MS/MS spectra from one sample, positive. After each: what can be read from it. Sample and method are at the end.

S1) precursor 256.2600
55.055, 3 C4H7+
57.070, 13 C4H9+ (C12H25NO lost)
59.049, 2 C3H7O+ (C13H27N lost)
69.071, 3 C5H9+ (C11H25NO lost)
71.086, 4 C5H11+ (C11H23NO lost)
74.968, 2
81.070, 2 C6H9+ (C10H25NO lost)
83.086, 2 C6H11+ (C10H23NO lost)
88.076, 3 C4H10NO+ (C12H24 lost)
89.060, 4
95.086, 3 C7H11+ (C9H23NO lost)
103.076, 4
117.091, 3
163.075, 13
181.087, 2
256.263, 100 precursor
-> Likely formula C16H33NO ([M+H]+, ion C16H34NO+). tR 677 s.

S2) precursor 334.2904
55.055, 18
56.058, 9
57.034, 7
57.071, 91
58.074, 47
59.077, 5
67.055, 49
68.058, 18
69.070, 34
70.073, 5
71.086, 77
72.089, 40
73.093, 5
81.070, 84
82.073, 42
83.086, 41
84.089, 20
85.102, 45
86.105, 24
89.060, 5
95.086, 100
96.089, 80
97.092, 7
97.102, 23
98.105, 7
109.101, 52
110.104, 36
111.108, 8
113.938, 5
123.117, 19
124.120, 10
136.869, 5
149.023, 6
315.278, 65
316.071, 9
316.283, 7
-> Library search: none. No confident formula. Low-mass fragments fit 123.117 C9H15+, 109.101 C8H13+, 97.102 C7H13+, 95.086 C7H11+, 89.060 C4H9O2+, 85.102 C6H13+, 83.086 C6H11+, 81.070 C6H9+, 71.086 C5H11+, 69.070 C5H9+, 67.055 C5H7+, 57.071 C4H9+, 57.034 C3H5O+, 55.055 C4H7+. tR 677 s.

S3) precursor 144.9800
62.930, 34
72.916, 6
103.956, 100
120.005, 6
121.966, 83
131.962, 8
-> Likely inorganic or metal-containing ion. tR 678 s.

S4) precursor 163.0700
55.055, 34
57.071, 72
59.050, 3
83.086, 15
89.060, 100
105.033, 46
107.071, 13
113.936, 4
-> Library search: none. No confident formula. Low-mass fragments fit 107.071 C4H11O3+, 89.060 C4H9O2+. tR 678 s.

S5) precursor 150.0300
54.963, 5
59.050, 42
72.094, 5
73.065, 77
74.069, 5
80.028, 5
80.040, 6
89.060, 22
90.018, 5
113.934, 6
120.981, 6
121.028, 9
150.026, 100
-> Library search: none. No confident formula. Low-mass fragments fit 89.060 C4H9O2+. tR 679 s.

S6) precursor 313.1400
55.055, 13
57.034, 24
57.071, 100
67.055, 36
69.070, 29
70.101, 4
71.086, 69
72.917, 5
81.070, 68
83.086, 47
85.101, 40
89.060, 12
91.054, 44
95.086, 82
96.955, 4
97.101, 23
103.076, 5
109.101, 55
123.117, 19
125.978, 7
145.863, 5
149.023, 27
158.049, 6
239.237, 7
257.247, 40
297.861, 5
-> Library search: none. Tentative formulas, best first: C12H26O7P+ (score 0.16, explains 92%). Low-mass fragments fit 123.117 C9H15+, 109.101 C8H13+, 103.076 C5H11O2+, 97.101 C7H13+, 95.086 C7H11+, 91.054 C7H7+, 89.060 C4H9O2+, 85.101 C6H13+, 83.086 C6H11+, 81.070 C6H9+, 71.086 C5H11+, 69.070 C5H9+, 67.055 C5H7+, 57.071 C4H9+, 57.034 C3H5O+, 55.055 C4H7+. tR 679 s.

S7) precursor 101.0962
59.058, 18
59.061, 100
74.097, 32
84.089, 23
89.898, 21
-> Best ion formula, uncertain: C6H13O+. A better scan would help confirm this. Much of the strong signal is not assigned to this ion. tR 680 s.

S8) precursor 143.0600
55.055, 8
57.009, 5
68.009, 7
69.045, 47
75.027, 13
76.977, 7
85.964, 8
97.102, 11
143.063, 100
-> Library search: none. Tentative formulas, best first: C9H7N2+ (score 0.70, explains 36%). The first would be C9H6N2 as [M+H]+. Low-mass fragments fit 69.045 C3H5N2+. tR 680 s.

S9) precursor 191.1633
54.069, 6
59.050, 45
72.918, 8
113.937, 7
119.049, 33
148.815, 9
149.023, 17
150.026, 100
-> Best ion formula, uncertain: C10H23O3+. Much of the strong signal is not assigned to this ion. tR 681 s.

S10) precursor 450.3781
57.034, 21 C3H5O+
57.070, 14 C4H9+
67.055, 6 C5H7+
68.947, 3
69.071, 4 C5H9+
71.086, 16 C5H11+
75.045, 25 C3H7O2+
81.070, 25 C6H9+
83.081, 3
83.086, 13 C6H11+
85.102, 4
87.045, 3
90.023, 3
95.086, 27 C7H11+
97.101, 13 C7H13+
108.060, 3
109.101, 19 C8H13+
111.117, 4 C8H15+
123.117, 6 C9H15+
173.093, 3
285.279, 6 C18H37O2+ (C6H15NO4 lost)
341.303, 100 C21H41O3+ (C3H11NO3 lost)
342.308, 16
415.339, 4
-> Tentatively 3-(2,3-Dihydroxypropoxy)-2-hydroxypropyl stearate, CCCCCCCCCCCCCCCCCC(=O)OCC(O)COCC(O)CO or a related isomer (C24H48O6, [M+NH4]+). tR 690 s.
Ranked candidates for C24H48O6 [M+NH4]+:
  3-(2,3-Dihydroxypropoxy)-2-hydroxypropyl stearate, CCCCCCCCCCCCCCCCCC(=O)OCC(O)COCC(O)CO 0.27
  CCCCCCCCCCCCCCCCCC(=O)OC(CO)COCC(O)CO 0.08
  CC(C)CCCCCCCCCCCCCCC(=O)OCC(O)COCC(O)CO 0.04
  other 0.61

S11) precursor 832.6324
71.086, 14 C5H11+
74.097, 9
85.101, 6 C6H13+
87.044, 8 C4H7O2+
89.060, 100 C4H9O2+
93.912, 7
97.101, 7 C7H13+
104.043, 6
108.929, 6
117.091, 11 C6H13O2+
133.086, 29 C6H13O3+
256.838, 8
355.068, 8
355.261, 8 C24H35O2+
370.161, 7
467.354, 9
695.422, 9
716.403, 9
-> Tentatively CCCCCCCCCCCCCCCCOCCOCCOCCOCCOCCOCCOCCOCCOCCOCCOCCOCCOCCO or a related isomer (C42H86O14, [M+NH4]+). Likely class: Organooxygen compounds. tR 695 s.
Ranked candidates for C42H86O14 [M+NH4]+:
  CCCCCCCCCCCCCCCCOCCOCCOCCOCCOCCOCCOCCOCCOCCOCCOCCOCCOCCO 0.52
  other 0.48

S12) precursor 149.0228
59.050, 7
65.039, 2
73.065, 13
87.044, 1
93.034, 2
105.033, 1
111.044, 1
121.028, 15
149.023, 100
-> The ion is C8H5O3+. tR 696 s.

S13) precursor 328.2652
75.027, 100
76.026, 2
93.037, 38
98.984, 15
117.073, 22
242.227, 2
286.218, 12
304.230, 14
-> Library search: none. Tentative formulas, best first: C19H38NOS+ (score 0.21, explains 59%). Precursor loses C3H6 to 286.218. tR 696 s.

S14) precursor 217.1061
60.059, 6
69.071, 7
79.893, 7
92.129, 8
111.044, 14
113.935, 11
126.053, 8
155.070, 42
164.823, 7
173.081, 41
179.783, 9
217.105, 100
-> Best ion formula, uncertain: C9H14N4NaO+. A better scan would help confirm this. tR 697 s.

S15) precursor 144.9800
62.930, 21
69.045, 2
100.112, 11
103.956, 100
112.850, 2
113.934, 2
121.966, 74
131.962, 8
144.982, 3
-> Likely inorganic or metal-containing ion. tR 699 s.

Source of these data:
Listed for the study as a whole: Bacteria, Fungi
Instrument: Q Exactive Plus
Material: building material coupon swab
Setting: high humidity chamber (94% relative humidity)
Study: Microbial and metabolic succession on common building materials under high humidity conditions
